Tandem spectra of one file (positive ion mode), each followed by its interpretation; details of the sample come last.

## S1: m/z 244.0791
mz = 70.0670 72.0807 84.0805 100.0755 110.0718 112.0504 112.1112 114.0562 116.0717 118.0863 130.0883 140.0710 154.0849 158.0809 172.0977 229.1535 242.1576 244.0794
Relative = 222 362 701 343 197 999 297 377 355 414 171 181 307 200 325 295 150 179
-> Likely formula C8H15NO6 ([M+Na]+, ion C8H15NNaO6+). This ion alone may not settle the call. tR 15 s.
Peak formulas, by exact mass: 70.0670: C4H8N+; 72.0807: C4H10N+; 84.0805: C5H10N+; 100.0755: C5H10NO+; 114.0562: C5H8NO2+; 116.0717: C5H10NO2+; 118.0863: C5H12NO2+; 130.0883: C6H12NO2+; 140.0710: C7H10NO2+; 154.0849: C6H13NNaO2+; 244.0794: C8H15NNaO6+ precursor

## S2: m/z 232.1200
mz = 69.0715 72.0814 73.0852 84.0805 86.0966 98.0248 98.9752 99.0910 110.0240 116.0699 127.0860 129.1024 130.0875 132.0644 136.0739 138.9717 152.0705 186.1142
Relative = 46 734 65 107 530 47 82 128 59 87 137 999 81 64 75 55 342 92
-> Tentative formulas, best first: C11H14N5O+ (73% of fragment height). The first would be C11H13N5O as [M+H]+. If C11H14N5O+: fragments: 127.0860 C6H11N2O+, 99.0910 C5H11N2+, 84.0805 C5H10N+, 72.0814 C4H10N+, 69.0715 C5H9+. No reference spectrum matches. tR 20 s.

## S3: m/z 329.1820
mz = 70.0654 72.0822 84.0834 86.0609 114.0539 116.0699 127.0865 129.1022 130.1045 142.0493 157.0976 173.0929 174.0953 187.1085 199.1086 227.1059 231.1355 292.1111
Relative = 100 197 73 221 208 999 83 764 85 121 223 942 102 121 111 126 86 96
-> Likely formula C14H24N4O5 ([M+H]+, ion C14H25N4O5+). tR 49 s.
Peak formulas, by exact mass: 70.0654: C4H8N+; 72.0822: C4H10N+; 86.0609: C4H8NO+; 116.0699: C5H10NO2+; 127.0865: C6H11N2O+; 129.1022: C6H13N2O+; 142.0493: C6H8NO3+; 157.0976: C7H13N2O2+; 173.0929: C7H13N2O3+; 187.1085: C8H15N2O3+; 199.1086: C9H15N2O3+; 231.1355: C10H19N2O4+
Candidates for C14H24N4O5 [M+H]+, with the chance of each: CC(C)C(NC(=O)CN)C(=O)NCC(=O)N1CCCC1C(=O)O (in silico), p=0.17; other, p=0.83

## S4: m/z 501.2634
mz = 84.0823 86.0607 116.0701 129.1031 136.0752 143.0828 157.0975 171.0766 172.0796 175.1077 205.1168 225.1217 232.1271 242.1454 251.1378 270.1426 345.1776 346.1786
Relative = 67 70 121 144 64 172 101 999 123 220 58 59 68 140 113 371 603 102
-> Fragments with one fitting formula: 116.0701 C5H10NO2+, 86.0607 C4H8NO+, 84.0823 C5H10N+. No formula scored well. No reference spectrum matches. tR 144 s.

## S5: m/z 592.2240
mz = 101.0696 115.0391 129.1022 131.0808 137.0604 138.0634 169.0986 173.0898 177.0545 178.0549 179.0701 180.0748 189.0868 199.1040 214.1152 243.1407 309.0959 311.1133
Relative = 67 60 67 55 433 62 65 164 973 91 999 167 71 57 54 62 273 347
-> Fragments with one fitting formula: 131.0808 C5H11N2O2+, 101.0696 C4H9N2O+. No formula scored well. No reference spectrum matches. tR 158 s.

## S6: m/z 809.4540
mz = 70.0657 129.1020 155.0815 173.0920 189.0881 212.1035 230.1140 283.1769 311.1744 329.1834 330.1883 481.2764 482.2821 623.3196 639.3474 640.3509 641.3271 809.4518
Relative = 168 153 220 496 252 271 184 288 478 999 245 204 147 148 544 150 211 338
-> Fragments with one fitting formula: 70.0657 C4H8N+. Often a marker: 70.0657 (proline immonium); isomers are possible. No formula scored well. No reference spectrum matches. tR 188 s.

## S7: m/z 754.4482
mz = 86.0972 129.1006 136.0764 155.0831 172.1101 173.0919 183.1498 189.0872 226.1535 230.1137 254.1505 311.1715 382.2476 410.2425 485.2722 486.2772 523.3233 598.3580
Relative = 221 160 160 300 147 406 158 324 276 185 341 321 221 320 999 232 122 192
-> Fragments with one fitting formula: 86.0972 C5H12N+. Often a marker: 86.0972 (leucine or isoleucine immonium); isomers are possible. No formula scored well. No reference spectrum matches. tR 212 s.

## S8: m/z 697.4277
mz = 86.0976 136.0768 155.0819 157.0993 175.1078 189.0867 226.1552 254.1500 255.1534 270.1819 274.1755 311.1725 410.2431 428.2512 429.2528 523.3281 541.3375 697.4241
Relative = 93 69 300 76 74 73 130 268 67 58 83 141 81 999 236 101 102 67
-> Tentative composition C32H57N8O9+. tR 218 s.
Peak formulas, by exact mass: 86.0976: C5H12N+; 136.0768: C8H10NO+; 155.0819: C7H11N2O2+; 157.0993: C7H13N2O2+; 175.1078: C7H15N2O3+; 226.1552: C11H20N3O2+; 254.1500: C12H20N3O3+; 270.1819: C13H24N3O3+; 697.4241: C32H57N8O9+ precursor

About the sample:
Source: Acinonyx jubatus
Instrument: maXis
Material: feces
Health: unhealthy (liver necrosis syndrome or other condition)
Treatment: Special Beef diet
Data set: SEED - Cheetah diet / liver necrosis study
